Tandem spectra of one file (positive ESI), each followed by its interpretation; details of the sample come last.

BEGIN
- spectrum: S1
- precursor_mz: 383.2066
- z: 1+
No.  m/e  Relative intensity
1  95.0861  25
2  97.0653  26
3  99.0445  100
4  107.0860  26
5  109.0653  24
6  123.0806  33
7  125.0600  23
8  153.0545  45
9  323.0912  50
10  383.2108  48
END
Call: By mass alone: 125.0600 C7H9O2+, 109.0653 C7H9O+, 107.0860 C8H11+, 99.0445 C5H7O2+, 97.0653 C6H9O+, 95.0861 C7H11+. It comes off at 213 s.

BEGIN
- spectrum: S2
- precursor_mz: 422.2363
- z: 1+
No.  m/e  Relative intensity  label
1  125.0964  62
2  143.0703  54  C7H11O3+
3  175.0968  56  C8H15O4+
4  189.1120  49  C9H17O4+
5  213.1118  100  C11H17O4+
6  217.1069  65  C10H17O5+
7  227.1275  91  C12H19O4+
8  231.1224  70  C11H19O5+
9  245.1379  80  C12H21O5+
10  387.2014  95  C19H31O8+ (loss of H2O + NH3)
END
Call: Ion formula probably C19H36NO9+. It comes off at 213 s.

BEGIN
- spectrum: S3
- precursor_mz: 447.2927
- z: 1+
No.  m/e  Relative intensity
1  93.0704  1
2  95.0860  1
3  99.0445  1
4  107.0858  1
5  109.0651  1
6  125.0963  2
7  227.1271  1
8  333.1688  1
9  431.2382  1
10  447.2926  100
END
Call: Composition C21H44NaO8+; not identified further. Another ion of the same compound would help confirm this. It comes off at 215 s.

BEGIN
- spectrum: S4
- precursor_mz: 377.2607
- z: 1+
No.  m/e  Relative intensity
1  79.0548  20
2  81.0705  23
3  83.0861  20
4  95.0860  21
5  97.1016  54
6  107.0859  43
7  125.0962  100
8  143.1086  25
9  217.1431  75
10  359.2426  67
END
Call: By mass alone: 107.0859 C8H11+, 97.1016 C7H13+, 95.0860 C7H11+, 83.0861 C6H11+, 81.0705 C6H9+, 79.0548 C6H7+. It comes off at 219 s.

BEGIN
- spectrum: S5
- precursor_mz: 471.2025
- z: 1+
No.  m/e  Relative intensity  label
1  107.0495  14  C7H7O+
2  125.0978  12
3  133.0649  19  C9H9O+
4  137.0598  21  C8H9O2+
5  161.0599  13  C10H9O2+
6  162.0675  15  C10H10O2+•
7  235.0750  13  C16H11O2+
8  277.1224  10  C19H17O2+
9  309.1482  100  C20H21O3+
10  310.1516  26
END
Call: Ion formula probably C26H31O8+. It comes off at 218 s.

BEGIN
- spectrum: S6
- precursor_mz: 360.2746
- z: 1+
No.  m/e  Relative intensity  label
1  93.0713  32
2  99.0445  30  C5H7O2+
3  109.0651  30  C7H9O+
4  125.0963  31
5  133.1030  32
6  151.1117  43  C10H15O+
7  167.0704  40  C9H11O3+
8  169.1222  41  C10H17O2+
9  233.1537  29
10  251.1639  100
END
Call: Ion formula probably C19H38NO5+. This spectrum alone may not be enough to confirm it. It comes off at 212 s.

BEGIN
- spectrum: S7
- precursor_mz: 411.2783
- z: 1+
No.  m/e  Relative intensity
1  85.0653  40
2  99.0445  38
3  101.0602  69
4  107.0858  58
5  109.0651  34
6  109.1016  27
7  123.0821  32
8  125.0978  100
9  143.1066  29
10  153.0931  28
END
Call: By mass alone: 109.1016 C8H13+, 109.0651 C7H9O+, 107.0858 C8H11+, 101.0602 C5H9O2+, 99.0445 C5H7O2+, 85.0653 C5H9O+. It comes off at 218 s.

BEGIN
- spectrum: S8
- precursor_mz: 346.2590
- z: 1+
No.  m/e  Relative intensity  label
1  123.0806  21
2  125.0963  100
3  127.1118  37  C8H15O+
4  155.1067  49  C9H15O2+
5  193.1588  21
6  211.1693  27  C13H23O2+
7  275.2003  37  C18H27O2+ (loss of H9NO3)
8  293.2109  61  C18H29O3+ (loss of 2 H2O + NH3)
9  311.2212  95  C18H31O4+ (loss of H2O + NH3)
10  312.2243  23
END
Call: Ion C18H36NO5+, likely [M+NH4]+ of C18H32O5; structure open. It comes off at 208 s.

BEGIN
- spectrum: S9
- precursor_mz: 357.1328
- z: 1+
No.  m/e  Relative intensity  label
1  81.0705  59  C6H9+
2  95.0859  72  C7H11+
3  99.0445  66  C5H7O2+
4  125.0963  78
5  137.0598  100  C8H9O2+
6  203.0708  64  C12H11O3+
7  254.2120  73
8  307.0958  62  C19H15O4+ (loss of CH6O2)
9  327.1223  84  C19H19O5+ (loss of CH2O)
10  357.1328  72  C20H21O6+ (precursor)
END
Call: Composition C20H21O6+; not identified further. This scan alone may not settle the call. It comes off at 214 s.

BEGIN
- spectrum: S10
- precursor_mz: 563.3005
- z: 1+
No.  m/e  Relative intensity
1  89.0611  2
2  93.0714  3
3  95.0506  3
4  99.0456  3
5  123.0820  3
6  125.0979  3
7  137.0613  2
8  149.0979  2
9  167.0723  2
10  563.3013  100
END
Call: No confident match or formula. It comes off at 207 s.

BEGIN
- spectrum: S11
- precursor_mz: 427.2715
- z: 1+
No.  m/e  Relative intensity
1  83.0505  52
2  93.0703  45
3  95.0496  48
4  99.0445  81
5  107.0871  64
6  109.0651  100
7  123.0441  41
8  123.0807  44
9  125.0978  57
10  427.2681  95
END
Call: By mass alone: 109.0651 C7H9O+, 99.0445 C5H7O2+, 95.0496 C6H7O+, 93.0703 C7H9+. It comes off at 219 s.

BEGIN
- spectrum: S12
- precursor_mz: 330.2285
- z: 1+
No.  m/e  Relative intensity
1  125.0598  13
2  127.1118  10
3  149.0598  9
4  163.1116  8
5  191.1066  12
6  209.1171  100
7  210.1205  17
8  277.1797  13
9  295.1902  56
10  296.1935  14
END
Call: Ion C17H32NO5+, likely [M+NH4]+ of C17H28O5; structure open. Some main peaks are unassigned, so the spectrum may be mixed. It comes off at 207 s.

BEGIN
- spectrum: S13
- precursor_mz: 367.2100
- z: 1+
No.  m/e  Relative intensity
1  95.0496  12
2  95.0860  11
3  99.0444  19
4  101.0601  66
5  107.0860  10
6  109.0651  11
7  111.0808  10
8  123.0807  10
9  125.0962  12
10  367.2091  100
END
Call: By mass alone: 111.0808 C7H11O+, 109.0651 C7H9O+, 107.0860 C8H11+, 101.0601 C5H9O2+, 99.0444 C5H7O2+, 95.0860 C7H11+, 95.0496 C6H7O+. Tentative formulas, best first: C20H31O6+ (83% of fragment height). It comes off at 216 s.

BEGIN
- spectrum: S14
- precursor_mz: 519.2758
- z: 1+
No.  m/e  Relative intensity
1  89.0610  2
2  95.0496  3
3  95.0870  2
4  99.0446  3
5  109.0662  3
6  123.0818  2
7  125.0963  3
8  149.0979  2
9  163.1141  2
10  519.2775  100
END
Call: Ion formula probably C23H44NaO11+. Another ion of the same compound would help confirm this. It comes off at 205 s.

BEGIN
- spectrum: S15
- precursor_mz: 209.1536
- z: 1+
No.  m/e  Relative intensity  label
1  93.0704  29  C7H9+
2  95.0860  29  C7H11+
3  105.0338  37  C7H5O+
4  107.0859  28  C8H11+
5  121.0650  24  C8H9O+ (loss of C5H12O)
6  135.1169  36  C10H15+ (loss of C3H6O2)
7  145.1012  20  C11H13+ (loss of C2H8O2)
8  149.0597  100
9  153.0909  20  C9H13O2+ (loss of C4H8)
10  163.1116  28  C11H15O+ (loss of C2H6O)
END
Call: Ion C13H21O2+, likely [M+H]+ of C13H20O2; structure open. It comes off at 205 s.
Ranked candidates for C13H20O2 [M+H]+: CC(=O)C=CC12OC1(C)CCCC2(C)C (0.07); CC1=CC(=O)CC(C)(C)C1C=CC(C)O (0.06); none of these (0.87)

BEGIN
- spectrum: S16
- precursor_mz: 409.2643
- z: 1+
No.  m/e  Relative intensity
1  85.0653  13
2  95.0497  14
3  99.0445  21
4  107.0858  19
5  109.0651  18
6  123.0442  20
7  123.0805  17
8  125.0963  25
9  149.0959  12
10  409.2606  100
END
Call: By mass alone: 123.0442 C7H7O2+, 109.0651 C7H9O+, 107.0858 C8H11+, 99.0445 C5H7O2+, 95.0497 C6H7O+, 85.0653 C5H9O+. It comes off at 210 s.

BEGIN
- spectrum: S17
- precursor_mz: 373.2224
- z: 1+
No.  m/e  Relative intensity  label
1  83.0861  100  C6H11+
2  93.0703  21  C7H9+
3  97.1016  55  C7H13+
4  107.0859  25  C8H11+
5  111.0808  48  C7H11O+
6  125.0963  68
7  175.0967  54  C8H15O4+
8  189.1121  28  C9H17O4+
9  245.1381  28  C12H21O5+
10  373.2220  79  C19H33O7+ (precursor)
END
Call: Ion formula probably C19H33O7+. Another ion of the same compound would help confirm this. It comes off at 215 s.

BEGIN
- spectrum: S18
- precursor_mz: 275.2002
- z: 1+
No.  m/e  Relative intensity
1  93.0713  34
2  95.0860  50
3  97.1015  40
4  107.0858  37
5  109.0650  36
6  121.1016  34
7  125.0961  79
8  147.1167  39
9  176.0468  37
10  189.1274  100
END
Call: Tentative formulas, best first: C18H27O2+ (82% of fragment height). Under C18H27O2+: fragments: 189.1274 C13H17O+, 147.1167 C11H15+, 109.0650 C7H9O+, 107.0858 C8H11+, 97.1015 C7H13+, 95.0860 C7H11+. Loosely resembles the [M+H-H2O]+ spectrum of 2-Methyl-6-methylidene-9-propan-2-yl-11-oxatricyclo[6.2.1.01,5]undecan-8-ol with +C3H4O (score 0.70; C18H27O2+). It comes off at 207 s.

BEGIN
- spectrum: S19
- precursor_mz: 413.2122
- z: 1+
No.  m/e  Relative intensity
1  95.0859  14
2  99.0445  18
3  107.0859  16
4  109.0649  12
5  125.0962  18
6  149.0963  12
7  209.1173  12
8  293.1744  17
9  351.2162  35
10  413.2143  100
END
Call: By mass alone: 149.0963 C10H13O+, 109.0649 C7H9O+, 107.0859 C8H11+, 99.0445 C5H7O2+, 95.0859 C7H11+. It comes off at 214 s.

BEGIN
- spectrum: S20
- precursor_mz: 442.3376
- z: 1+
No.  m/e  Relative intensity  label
1  86.0969  8
2  99.0445  10  C5H7O2+
3  99.0809  8  C6H11O+
4  109.0651  7  C7H9O+
5  115.0755  8  C6H11O2+
6  117.0913  100  C6H13O2+
7  125.0963  11
8  175.1329  42  C9H19O3+
9  233.1743  11  C12H25O4+
10  425.3100  12  C21H45O8+ (loss of NH3)
END
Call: [M+NH4]+ of C21H44O8; probably PPG (7), CC(O)COC(C)COC(C)COC(C)COC(C)COC(C)COC(C)CO or a near isomer. Class: Organooxygen compounds. It comes off at 215 s.
Ranked candidates for C21H44O8 [M+NH4]+: PPG (7), CC(O)COC(C)COC(C)COC(C)COC(C)COC(C)COC(C)CO (0.44); OCCCOCCCOCCCOCCCOCCCOCCCOCCCO (0.10); CC(O)COCC(C)OCC(C)OCC(C)OCC(C)OCC(C)OCC(C)O (0.07); none of these (0.39)

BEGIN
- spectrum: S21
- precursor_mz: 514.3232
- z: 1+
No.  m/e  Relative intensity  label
1  89.0603  40  C4H9O2+
2  99.0443  20  C5H7O2+
3  107.0861  16  C8H11+
4  109.0650  15  C7H9O+
5  123.0818  13
6  125.0964  18
7  133.0861  25  C6H13O3+
8  149.0981  11
9  215.1275  100  C11H19O4+
10  216.1339  11
END
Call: Ion C23H48NO11+, likely [M+NH4]+ of C23H44O11; structure open. This scan alone may not settle the call. It comes off at 207 s.

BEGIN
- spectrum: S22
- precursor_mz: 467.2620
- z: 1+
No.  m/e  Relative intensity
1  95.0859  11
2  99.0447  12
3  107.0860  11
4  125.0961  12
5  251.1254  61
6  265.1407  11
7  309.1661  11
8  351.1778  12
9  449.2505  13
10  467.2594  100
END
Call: By mass alone: 107.0860 C8H11+, 99.0447 C5H7O2+, 95.0859 C7H11+. It comes off at 211 s.

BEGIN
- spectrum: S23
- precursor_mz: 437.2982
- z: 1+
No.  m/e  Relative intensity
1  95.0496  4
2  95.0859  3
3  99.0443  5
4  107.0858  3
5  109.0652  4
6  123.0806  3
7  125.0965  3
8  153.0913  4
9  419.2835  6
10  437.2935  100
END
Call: By mass alone: 109.0652 C7H9O+, 107.0858 C8H11+, 99.0443 C5H7O2+, 95.0859 C7H11+, 95.0496 C6H7O+. It comes off at 209 s.

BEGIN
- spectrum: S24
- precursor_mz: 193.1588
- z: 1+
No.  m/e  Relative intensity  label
1  93.0704  20  C7H9+
2  105.0703  12  C8H9+ (loss of C5H12O)
3  107.0859  25  C8H11+ (loss of C5H10O)
4  119.0857  19  C9H11+ (loss of C4H10O)
5  133.1012  33  C10H13+ (loss of C3H8O)
6  135.1169  100  C10H15+ (loss of C3H6O)
7  136.1202  13
8  161.0597  13
9  175.1481  42  C13H19+ (loss of H2O)
10  193.1587  21  C13H21O+ (precursor)
END
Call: Ion C13H21O+, likely [M+H]+ of C13H20O; structure open. It comes off at 217 s.
Ranked candidates for C13H20O [M+H]+: Ionone, CC(=O)C=CC1C(C)=CCCC1(C)C (0.10); 1-(3-methyl-6-prop-1-en-2-ylcyclohex-2-en-1-yl)propan-2-one, C=C(C)C1CCC(C)=CC1CC(C)=O (0.05); pseudoionone, CC(=O)C=CC=C(C)CCC=C(C)C (0.04); none of these (0.81)

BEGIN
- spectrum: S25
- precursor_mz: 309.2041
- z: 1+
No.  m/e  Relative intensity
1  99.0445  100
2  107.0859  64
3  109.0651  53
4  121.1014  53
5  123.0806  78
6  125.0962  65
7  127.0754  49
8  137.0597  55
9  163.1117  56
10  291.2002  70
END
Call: By mass alone: 109.0651 C7H9O+, 107.0859 C8H11+, 99.0445 C5H7O2+. It comes off at 217 s.

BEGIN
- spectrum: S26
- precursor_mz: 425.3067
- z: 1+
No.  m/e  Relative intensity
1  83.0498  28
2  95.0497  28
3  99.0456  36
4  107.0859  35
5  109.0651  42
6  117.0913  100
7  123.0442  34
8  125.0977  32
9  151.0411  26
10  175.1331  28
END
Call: By mass alone: 123.0442 C7H7O2+, 117.0913 C6H13O2+, 109.0651 C7H9O+, 107.0859 C8H11+, 95.0497 C6H7O+, 83.0498 C5H7O+. It comes off at 216 s.

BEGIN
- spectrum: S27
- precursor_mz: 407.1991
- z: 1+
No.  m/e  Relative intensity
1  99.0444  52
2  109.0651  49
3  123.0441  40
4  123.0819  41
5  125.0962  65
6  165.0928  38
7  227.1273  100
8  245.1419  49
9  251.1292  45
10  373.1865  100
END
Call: By mass alone: 109.0651 C7H9O+, 99.0444 C5H7O2+. It comes off at 206 s.

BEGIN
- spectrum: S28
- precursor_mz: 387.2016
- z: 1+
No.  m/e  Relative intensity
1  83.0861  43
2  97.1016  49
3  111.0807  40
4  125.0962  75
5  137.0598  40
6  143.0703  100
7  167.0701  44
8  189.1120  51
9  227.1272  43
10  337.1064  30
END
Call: Tentative formulas, best first: C19H31O8+ (83% of fragment height). Under C19H31O8+: main product ions: 227.1272 C12H19O4+, 189.1120 C9H17O4+, 167.0701 C9H11O3+, 143.0703 C7H11O3+, 137.0598 C8H9O2+, 111.0807 C7H11O+, 97.1016 C7H13+, 83.0861 C6H11+. It comes off at 216 s.

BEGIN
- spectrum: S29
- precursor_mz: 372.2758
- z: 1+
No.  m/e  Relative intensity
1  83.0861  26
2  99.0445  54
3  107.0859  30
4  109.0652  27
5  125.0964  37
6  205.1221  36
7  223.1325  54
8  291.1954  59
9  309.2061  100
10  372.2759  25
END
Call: By mass alone: 109.0652 C7H9O+, 107.0859 C8H11+, 99.0445 C5H7O2+, 83.0861 C6H11+. Tentative formulas, best first: C20H38NO5+ (83% of fragment height). It comes off at 220 s.

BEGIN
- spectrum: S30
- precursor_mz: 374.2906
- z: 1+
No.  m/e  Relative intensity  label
1  107.0859  22  C8H11+
2  125.0962  23
3  127.1118  26  C8H15O+
4  155.1067  26  C9H15O2+
5  193.1587  50  C13H21O+
6  211.1693  85  C13H23O2+
7  275.2005  27  C18H27O2+ (loss of C2H13NO3)
8  293.2108  74  C18H29O3+ (loss of C2H11NO2)
9  311.2213  100  C18H31O4+ (loss of C2H9NO)
10  312.2248  25
END
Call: Ion formula probably C20H40NO5+. This spectrum alone may not be enough to confirm it. It comes off at 204 s.

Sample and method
Source given for the study: environmental samples
MS platform: Q-Exactive
Preparation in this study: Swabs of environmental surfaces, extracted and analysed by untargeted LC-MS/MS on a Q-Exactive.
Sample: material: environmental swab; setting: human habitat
Study: MS Human Habitat Group 2
MassIVE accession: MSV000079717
